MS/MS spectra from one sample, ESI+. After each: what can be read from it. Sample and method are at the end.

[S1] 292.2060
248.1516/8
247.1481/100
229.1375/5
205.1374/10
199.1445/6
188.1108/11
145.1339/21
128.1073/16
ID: Mass differences fit C2H7N to 247.1481. Fragments with one fitting formula: 145.1339 C7H17N2O+, 128.1073 C7H14NO+. Tentative formulas, best first: C21H26N+ (score 0.16, explains 28%). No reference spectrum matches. RT 126 s.

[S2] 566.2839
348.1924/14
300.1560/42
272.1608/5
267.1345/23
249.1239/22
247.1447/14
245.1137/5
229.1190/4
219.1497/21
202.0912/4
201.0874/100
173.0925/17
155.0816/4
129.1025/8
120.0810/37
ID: Fragments with one fitting formula: 129.1025 C6H13N2O+, 120.0810 C8H10N+. No formula scored well. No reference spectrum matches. RT 131 s.

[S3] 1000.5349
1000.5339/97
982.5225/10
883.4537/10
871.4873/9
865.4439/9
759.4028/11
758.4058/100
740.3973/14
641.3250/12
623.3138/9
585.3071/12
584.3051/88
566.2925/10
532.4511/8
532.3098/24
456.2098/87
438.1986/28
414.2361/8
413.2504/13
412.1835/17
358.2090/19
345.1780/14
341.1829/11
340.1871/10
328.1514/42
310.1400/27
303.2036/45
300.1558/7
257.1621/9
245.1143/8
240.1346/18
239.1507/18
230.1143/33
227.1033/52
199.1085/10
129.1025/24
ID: Mass differences fit H2O to 982.5225. Fragments with one fitting formula: 129.1025 C6H13N2O+. No formula scored well. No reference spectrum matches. RT 145 s.

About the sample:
Organism or sample type: Streptomyces sp.
Acquired on: Q Exactive
Preparation in this study: Strains grown 14 days at 28 C on solid ISP-2 in 96-deep-well plates, extracted with methanol by sonication, dried, redissolved in 50% methanol. Kinetex C18 UHPLC, Q Exactive, positive mode DDA.
Sample: material: culture extract; method: C18 reversed phase, positive mode DDA, Q Exactive; extract: methanol; time: 14 days; medium: ISP-2 agar
Project: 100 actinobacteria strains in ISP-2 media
Tags: Streptomyces, Natural Products, Actinobacteria
